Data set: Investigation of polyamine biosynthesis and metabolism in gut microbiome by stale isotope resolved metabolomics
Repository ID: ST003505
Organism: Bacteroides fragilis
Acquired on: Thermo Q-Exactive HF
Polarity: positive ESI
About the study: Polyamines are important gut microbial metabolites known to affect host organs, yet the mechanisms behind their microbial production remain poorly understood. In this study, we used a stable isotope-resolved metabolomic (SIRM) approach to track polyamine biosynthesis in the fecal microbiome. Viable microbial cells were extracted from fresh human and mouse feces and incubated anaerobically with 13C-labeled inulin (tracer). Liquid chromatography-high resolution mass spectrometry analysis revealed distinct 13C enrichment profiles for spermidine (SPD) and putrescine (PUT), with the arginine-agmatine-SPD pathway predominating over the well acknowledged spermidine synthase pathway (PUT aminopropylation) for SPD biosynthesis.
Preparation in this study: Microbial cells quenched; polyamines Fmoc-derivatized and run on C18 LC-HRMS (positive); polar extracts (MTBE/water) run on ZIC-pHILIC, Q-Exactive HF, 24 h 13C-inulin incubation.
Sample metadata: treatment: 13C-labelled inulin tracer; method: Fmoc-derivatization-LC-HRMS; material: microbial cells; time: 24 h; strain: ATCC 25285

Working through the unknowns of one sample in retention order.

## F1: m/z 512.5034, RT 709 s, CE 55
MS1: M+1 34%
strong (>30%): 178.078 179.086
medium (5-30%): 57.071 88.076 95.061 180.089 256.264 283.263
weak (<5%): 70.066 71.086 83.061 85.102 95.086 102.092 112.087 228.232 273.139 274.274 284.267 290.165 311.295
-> Likely formula C32H62O3 ([M+NH4]+, ion C32H66NO3+).

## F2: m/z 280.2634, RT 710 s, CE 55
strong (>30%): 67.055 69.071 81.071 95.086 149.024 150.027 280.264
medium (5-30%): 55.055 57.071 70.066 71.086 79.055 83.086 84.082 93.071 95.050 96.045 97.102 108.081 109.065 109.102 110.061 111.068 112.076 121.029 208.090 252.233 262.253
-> Best ion formula, uncertain: C18H34NO+. The spectrum may be mixed.
Assigned peaks: 55.055 C4H7+; 57.071 C4H9+; 67.055 C5H7+; 69.071 C5H9+; 70.066 C4H8N+; 71.086 C5H11+; 79.055 C6H7+; 81.071 C6H9+ (loss of C12H25NO); 83.086 C6H11+ (loss of C12H23NO); 84.082 C5H10N+ (loss of C13H24O); 93.071 C7H9+ (loss of C11H25NO); 95.050 C6H7O+ (loss of C12H27N); 95.086 C7H11+ (loss of C11H23NO); 96.045 C5H6NO+ (loss of C13H28); 97.102 C7H13+ (loss of C11H21NO); 108.081 C7H10N+ (loss of C11H24O); 109.065 C7H9O+ (loss of C11H25N); 109.102 C8H13+ (loss of C10H21NO); 110.061 C6H8NO+ (loss of C12H26); 112.076 C6H10NO+ (loss of C12H24); 252.233 C16H30NO+ (loss of C2H4); 280.264 C18H34NO+ (precursor)

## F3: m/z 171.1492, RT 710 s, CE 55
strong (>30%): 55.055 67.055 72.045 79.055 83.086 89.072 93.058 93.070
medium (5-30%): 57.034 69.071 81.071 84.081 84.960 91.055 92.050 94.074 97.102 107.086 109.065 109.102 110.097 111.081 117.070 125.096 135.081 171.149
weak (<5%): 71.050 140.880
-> Likely formula C9H18N2O ([M+H]+, ion C9H19N2O+).
Ranked candidates for C9H18N2O [M+H]+: 0.21 3-Cyclohexyl-1,1-dimethylurea, CN(C)C(=O)NC1CCCCC1; 0.79 none of these
Assigned peaks: 55.055 C4H7+ (loss of C5H12N2O); 57.034 C3H5O+ (loss of C6H14N2); 67.055 C5H7+ (loss of C4H12N2O); 69.071 C5H9+ (loss of C4H10N2O); 71.050 C4H7O+ (loss of C5H12N2); 72.045 C3H6NO+ (loss of C6H13N); 79.055 C6H7+ (loss of C3H12N2O); 81.071 C6H9+ (loss of C3H10N2O); 83.086 C6H11+ (loss of C3H8N2O); 84.081 C5H10N+ (loss of C4H9NO); 89.072 C3H9N2O+ (loss of C6H10); 91.055 C7H7+ (loss of C2H12N2O); 92.050 C6H6N+ (loss of C3H13NO); 93.058 C6H7N+•; 93.070 C7H9+ (loss of C2H10N2O); 97.102 C7H13+ (loss of C2H6N2O); 107.086 C8H11+ (loss of CH8N2O); 109.102 C8H13+ (loss of CH6N2O); 110.097 C7H12N+ (loss of C2H7NO); 111.081 C7H11O+ (loss of C2H8N2); 125.096 C8H13O+ (loss of CH6N2); 171.149 C9H19N2O+ (precursor)

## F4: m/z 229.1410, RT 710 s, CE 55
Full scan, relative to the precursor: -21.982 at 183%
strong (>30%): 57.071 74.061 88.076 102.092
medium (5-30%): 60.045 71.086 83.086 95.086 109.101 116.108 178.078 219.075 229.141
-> Best ion formula, uncertain: C10H22NaO4+. The call may need more than this one scan.

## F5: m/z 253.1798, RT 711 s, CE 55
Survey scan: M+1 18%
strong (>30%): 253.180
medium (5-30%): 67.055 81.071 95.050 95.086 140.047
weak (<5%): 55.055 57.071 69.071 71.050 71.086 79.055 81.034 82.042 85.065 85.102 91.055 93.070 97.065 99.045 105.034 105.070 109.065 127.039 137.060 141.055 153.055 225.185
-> Tentatively 4-methoxy-6-nonylpyran-2-one, CCCCCCCCCc1cc(OC)cc(=O)o1 or a related isomer (C15H24O3, [M+H]+).
Ranked candidates for C15H24O3 [M+H]+: 0.32 4-methoxy-6-nonylpyran-2-one, CCCCCCCCCc1cc(OC)cc(=O)o1; 0.05 6-decan-2-yl-4-hydroxypyran-2-one, CCCCCCCCC(C)c1cc(O)cc(=O)o1; 0.63 none of these
Assigned peaks: 55.055 C4H7+ (loss of C11H18O3); 57.071 C4H9+ (loss of C11H16O3); 67.055 C5H7+ (loss of C10H18O3); 69.071 C5H9+ (loss of C10H16O3); 71.050 C4H7O+ (loss of C11H18O2); 71.086 C5H11+ (loss of C10H14O3); 79.055 C6H7+ (loss of C9H18O3); 81.034 C5H5O+ (loss of C10H20O2); 81.071 C6H9+ (loss of C9H16O3); 85.065 C5H9O+ (loss of C10H16O2); 85.102 C6H13+ (loss of C9H12O3); 91.055 C7H7+ (loss of C8H18O3); 93.070 C7H9+ (loss of C8H16O3); 95.050 C6H7O+ (loss of C9H18O2); 95.086 C7H11+ (loss of C8H14O3); 97.065 C6H9O+ (loss of C9H16O2); 99.045 C5H7O2+ (loss of C10H18O); 105.034 C7H5O+ (loss of C8H20O2); 105.070 C8H9+ (loss of C7H16O3); 109.065 C7H9O+ (loss of C8H16O2); 127.039 C6H7O3+ (loss of C9H18); 137.060 C8H9O2+ (loss of C7H16O); 140.047 C7H8O3+•; 141.055 C7H9O3+ (loss of C8H16); 153.055 C8H9O3+ (loss of C7H16); 253.180 C15H25O3+ (precursor)

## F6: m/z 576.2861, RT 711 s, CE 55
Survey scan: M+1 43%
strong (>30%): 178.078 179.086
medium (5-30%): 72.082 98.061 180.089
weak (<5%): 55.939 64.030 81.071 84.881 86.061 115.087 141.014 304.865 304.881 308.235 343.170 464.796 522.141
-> Small ions: 98.061 C5H8NO+, 72.082 C4H10N+.

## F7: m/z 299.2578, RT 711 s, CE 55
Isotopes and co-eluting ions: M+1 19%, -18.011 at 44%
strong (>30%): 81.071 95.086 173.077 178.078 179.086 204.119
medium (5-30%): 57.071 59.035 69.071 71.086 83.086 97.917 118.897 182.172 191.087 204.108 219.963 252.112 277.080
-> Best ion formula, uncertain: C18H35O3+. Much of the strong signal is not assigned to this ion.

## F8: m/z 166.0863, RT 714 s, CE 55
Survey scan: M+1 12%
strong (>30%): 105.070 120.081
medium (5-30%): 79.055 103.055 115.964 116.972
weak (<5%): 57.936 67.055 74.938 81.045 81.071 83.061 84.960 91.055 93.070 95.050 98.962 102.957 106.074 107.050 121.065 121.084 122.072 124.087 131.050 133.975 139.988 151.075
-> Likely formula C9H11NO2 ([M+H]+, ion C9H12NO2+).
Assigned peaks: 79.055 C6H7+ (loss of C3H5NO2); 103.055 C8H7+ (loss of CH5NO2); 105.070 C8H9+ (loss of CH3NO2); 120.081 C8H10N+ (loss of CH2O2)

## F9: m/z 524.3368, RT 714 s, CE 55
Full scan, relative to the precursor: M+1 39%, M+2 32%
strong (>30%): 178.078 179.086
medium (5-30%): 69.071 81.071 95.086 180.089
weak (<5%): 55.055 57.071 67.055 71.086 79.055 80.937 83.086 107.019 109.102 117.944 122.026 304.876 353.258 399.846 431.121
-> Small ions: 95.086 C7H11+, 81.071 C6H9+, 69.071 C5H9+.

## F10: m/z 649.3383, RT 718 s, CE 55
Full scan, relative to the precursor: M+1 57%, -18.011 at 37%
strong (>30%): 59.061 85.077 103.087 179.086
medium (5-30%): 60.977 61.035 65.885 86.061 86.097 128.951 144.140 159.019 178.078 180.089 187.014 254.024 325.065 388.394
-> Small ions: 103.087 C4H11N2O+, 86.097 C5H12N+, 86.061 C4H8NO+, 85.077 C4H9N2+, 59.061 C2H7N2+. Often a marker: 86.097 (leucine or isoleucine immonium); isomers are possible.

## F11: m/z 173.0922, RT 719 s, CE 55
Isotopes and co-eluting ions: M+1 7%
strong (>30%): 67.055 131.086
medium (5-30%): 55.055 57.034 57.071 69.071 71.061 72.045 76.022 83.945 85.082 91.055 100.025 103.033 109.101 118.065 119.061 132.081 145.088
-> Small ions: 109.101 C8H13+, 72.045 C3H6NO+, 69.071 C5H9+, 67.055 C5H7+, 57.071 C4H9+, 57.034 C3H5O+, 55.055 C4H7+.

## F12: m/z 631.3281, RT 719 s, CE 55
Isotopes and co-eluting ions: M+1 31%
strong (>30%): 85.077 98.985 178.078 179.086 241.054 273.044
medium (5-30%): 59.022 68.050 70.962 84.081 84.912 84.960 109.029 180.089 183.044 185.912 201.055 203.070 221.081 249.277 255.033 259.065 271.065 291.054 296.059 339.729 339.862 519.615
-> Small ions: 109.029 C6H5O2+, 85.077 C4H9N2+, 84.081 C5H10N+, 68.050 C4H6N+.

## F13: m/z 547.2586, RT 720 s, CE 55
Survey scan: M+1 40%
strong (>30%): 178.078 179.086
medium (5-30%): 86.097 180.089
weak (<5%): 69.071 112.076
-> Best ion formula, uncertain: C35H35N2O4+.
Assigned peaks: 69.071 C5H9+; 86.097 C5H12N+; 178.078 C14H10+•; 179.086 C14H11+

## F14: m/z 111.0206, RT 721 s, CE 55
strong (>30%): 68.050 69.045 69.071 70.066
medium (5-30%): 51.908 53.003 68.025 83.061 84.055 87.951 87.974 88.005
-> No annotation. The spectrum may be mixed.

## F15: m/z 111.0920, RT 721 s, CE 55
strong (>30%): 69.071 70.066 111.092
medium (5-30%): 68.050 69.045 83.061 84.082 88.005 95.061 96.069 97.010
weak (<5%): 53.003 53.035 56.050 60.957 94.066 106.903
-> Best ion formula, uncertain: C6H11N2+. The spectrum may be mixed.
Assigned peaks: 56.050 C3H6N+ (loss of C3H5N); 68.050 C4H6N+ (loss of C2H5N); 69.045 C3H5N2+ (loss of C3H6); 69.071 C5H9+ (loss of CH2N2); 70.066 C4H8N+ (loss of C2H3N); 83.061 C4H7N2+ (loss of C2H4); 84.082 C5H10N+ (loss of HCN); 94.066 C6H8N+ (loss of NH3); 95.061 C5H7N2+ (loss of CH4); 111.092 C6H11N2+ (precursor)

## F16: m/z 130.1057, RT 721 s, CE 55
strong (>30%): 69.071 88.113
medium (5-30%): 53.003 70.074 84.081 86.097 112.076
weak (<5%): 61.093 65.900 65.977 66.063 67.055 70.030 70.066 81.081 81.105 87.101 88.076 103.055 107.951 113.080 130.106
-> Likely formula C6H12N2O ([M+H]+, ion C6H13N2O+). What was isolated is the M+1 isotope of that ion. The spectrum may be mixed.

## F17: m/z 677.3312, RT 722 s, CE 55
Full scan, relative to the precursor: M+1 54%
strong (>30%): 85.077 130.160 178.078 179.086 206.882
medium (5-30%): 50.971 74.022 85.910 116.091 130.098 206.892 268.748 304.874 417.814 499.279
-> Small ions: 130.160 C8H20N+, 130.098 C5H12N3O+, 85.077 C4H9N2+.

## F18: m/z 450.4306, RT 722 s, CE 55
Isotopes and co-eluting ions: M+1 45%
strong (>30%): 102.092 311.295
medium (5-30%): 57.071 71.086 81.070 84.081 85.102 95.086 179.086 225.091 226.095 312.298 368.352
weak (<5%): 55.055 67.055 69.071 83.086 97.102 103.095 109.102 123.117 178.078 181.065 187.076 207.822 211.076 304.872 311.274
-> Best ion formula, uncertain: C29H56NO2+. This ion alone may not settle the call.
Assigned peaks: 57.071 C4H9+; 69.071 C5H9+; 71.086 C5H11+; 81.070 C6H9+; 84.081 C5H10N+; 85.102 C6H13+; 95.086 C7H11+; 102.092 C5H12NO+

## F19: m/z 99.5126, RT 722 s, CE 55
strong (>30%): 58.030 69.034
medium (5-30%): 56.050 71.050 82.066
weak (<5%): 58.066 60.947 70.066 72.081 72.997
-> No confident match or formula. The spectrum may be mixed.
